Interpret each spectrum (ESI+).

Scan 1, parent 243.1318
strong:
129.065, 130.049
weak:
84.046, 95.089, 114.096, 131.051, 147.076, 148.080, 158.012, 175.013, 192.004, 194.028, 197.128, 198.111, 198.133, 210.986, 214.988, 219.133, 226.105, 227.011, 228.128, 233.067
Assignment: Neutral losses: NH3 to 226.105, CH3NO to 198.111. By mass alone: 147.076 C5H11N2O3+. tR 1.9 min.

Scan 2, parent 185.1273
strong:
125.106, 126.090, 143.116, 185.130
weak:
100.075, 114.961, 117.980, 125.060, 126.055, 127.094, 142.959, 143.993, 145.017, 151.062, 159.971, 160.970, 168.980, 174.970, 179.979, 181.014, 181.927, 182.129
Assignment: Best ion formula, uncertain: C9H17N2O2+. A better scan would help confirm this. tR 0.7 min.

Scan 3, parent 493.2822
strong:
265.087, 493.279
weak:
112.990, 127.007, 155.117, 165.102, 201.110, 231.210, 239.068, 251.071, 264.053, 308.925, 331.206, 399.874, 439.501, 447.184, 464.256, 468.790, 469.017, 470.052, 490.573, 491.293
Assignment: Ion formula C28H37N4O4+; adduct and structure open. A better scan would help confirm this. tR 2.5 min.

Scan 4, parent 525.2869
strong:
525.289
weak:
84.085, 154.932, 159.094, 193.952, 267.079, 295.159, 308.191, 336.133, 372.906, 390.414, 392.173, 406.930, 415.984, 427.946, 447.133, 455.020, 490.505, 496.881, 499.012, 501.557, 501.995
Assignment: Best ion formula, uncertain: C22H46NaO12+. This ion alone may not settle the call. tR 2.6 min.

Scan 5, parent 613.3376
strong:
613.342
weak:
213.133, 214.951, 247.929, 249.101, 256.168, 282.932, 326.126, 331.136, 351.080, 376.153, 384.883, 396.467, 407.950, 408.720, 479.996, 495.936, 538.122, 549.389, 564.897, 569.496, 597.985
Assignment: Ion formula C26H54NaO14+; adduct and structure open. This ion alone may not settle the call. tR 2.8 min.

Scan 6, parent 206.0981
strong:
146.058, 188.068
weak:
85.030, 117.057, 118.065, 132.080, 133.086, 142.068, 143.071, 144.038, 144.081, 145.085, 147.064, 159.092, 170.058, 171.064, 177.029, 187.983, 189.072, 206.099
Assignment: Best ion formula, uncertain: C15H12N+. Possibly formed in the source. Much of the strong signal is not assigned to this ion. tR 0.9 min.

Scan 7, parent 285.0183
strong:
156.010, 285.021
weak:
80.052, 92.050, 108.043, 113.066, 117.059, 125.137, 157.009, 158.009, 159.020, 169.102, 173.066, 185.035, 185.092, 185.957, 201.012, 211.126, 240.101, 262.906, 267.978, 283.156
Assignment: Likely Sulfachloropyridazine, Nc1ccc(S(=O)(=O)Nc2ccc(Cl)nn2)cc1 (C10H9ClN4O2S, [M+H]+). Likely class: Benzene and substituted derivatives. (p = 0.72). tR 2.5 min.
Assigned peaks: 92.050 C6H6N+ | 285.021 precursor
Candidates for C10H9ClN4O2S [M+H]+, with the chance of each: Sulfachloropyridazine, Nc1ccc(S(=O)(=O)Nc2ccc(Cl)nn2)cc1: 72% | Sulfaclozine, Nc1ccc(S(=O)(=O)Nc2cncc(Cl)n2)cc1: 9% | none of these: 19%

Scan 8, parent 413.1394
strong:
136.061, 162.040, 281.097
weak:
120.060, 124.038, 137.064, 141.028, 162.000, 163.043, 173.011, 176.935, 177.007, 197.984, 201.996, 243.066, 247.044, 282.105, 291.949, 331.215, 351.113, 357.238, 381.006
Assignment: Tentatively N6-Threonylcarbamoyladenosine, CC(O)C(NC(=O)Nc1ncnc2c1ncn2C1OC(CO)C(O)C1O)C(=O)O (C15H20N6O8, [M+H]+). Likely class: Purine nucleosides. (p = 0.58). tR 1.9 min.
Assigned peaks: 282.105 C7H16N5O7+
Candidates for C15H20N6O8 [M+H]+, with the chance of each: N6-Threonylcarbamoyladenosine, CC(O)C(NC(=O)Nc1ncnc2c1ncn2C1OC(CO)C(O)C1O)C(=O)O: 58% | none of these: 42%

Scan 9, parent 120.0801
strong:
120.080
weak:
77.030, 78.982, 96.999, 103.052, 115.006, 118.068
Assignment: Best ion formula, uncertain: C8H10N+. A better scan would help confirm this. tR 0.6 min.

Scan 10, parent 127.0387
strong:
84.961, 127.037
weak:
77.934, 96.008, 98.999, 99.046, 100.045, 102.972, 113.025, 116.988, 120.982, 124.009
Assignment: Reads as inorganic or metal-containing ion. (p = 0.80). tR 0.6 min.

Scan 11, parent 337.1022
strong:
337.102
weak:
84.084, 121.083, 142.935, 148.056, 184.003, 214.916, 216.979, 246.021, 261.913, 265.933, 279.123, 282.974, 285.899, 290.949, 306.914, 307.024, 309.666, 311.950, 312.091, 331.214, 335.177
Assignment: Best ion formula, uncertain: C18H18NaO5+. This ion alone may not settle the call. tR 0.6 min.

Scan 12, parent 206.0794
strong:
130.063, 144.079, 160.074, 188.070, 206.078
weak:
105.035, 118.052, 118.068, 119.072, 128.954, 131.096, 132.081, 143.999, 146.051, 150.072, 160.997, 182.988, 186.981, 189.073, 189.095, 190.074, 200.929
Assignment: Best ion formula, uncertain: C9H13NNaO3+. tR 2.6 min.

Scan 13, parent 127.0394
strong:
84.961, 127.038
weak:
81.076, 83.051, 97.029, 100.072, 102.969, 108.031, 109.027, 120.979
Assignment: Reads as inorganic or metal-containing ion. (p = 0.80). tR 1.3 min.

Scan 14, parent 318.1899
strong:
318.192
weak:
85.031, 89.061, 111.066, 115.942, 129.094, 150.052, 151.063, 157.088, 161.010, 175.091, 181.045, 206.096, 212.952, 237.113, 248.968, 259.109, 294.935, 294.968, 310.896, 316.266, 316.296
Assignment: Best ion formula, uncertain: C15H28NO6+. A better scan would help confirm this. tR 2.1 min.

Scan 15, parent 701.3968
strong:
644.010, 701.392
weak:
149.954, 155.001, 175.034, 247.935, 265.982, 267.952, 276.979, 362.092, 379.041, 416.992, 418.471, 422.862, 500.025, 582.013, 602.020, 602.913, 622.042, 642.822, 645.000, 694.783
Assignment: Best ion formula, uncertain: C30H62NaO16+. This ion alone may not settle the call. tR 3.0 min.

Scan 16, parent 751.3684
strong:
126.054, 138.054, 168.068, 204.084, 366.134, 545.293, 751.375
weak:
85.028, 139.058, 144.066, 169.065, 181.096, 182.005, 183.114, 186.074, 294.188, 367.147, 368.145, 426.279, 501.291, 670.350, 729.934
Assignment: By mass alone: 144.066 C6H10NO3+, 85.028 C4H5O2+. tR 2.6 min.

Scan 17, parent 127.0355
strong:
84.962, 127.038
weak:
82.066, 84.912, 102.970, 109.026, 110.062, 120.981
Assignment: Reads as inorganic or metal-containing ion. (p = 0.80). tR 1.5 min.

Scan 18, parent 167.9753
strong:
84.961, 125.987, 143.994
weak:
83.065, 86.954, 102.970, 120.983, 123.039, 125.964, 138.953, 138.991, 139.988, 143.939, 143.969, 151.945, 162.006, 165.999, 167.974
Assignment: Reads as inorganic or metal-containing ion. (p = 0.80). tR 1.0 min.

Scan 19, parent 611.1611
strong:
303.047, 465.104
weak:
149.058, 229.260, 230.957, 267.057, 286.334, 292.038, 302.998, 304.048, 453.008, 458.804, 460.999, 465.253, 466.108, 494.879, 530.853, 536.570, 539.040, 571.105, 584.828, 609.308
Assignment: Ion formula C27H31O16+; adduct and structure open. tR 2.7 min.

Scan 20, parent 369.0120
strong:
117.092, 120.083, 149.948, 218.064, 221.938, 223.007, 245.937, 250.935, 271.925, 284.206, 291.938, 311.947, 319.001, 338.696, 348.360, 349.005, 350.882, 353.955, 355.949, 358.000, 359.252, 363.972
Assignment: Neutral losses: HF to 349.005. By mass alone: 117.092 C6H13O2+. tR 1.5 min.

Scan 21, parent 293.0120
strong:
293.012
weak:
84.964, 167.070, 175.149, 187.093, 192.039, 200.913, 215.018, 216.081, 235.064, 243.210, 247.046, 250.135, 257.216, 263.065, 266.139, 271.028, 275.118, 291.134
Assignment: Best ion formula, uncertain: C9H10N4NaO2S2+. A better scan would help confirm this. tR 2.2 min.

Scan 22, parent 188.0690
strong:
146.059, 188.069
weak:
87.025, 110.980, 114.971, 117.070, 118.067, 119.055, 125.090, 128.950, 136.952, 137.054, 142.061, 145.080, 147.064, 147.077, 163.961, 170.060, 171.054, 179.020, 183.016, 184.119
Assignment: Best ion formula, uncertain: C9H11NNaO2+. A better scan would help confirm this. tR 0.9 min.

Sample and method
Organism: Homo sapiens
Instrument: impact
Method: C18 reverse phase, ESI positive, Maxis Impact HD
Material: feces
Extract: ethanol-water (9:1)
Time: day 24
Clinical group: healthy
Title: Malawi Legume Study
Keywords: Stool, metabolomics
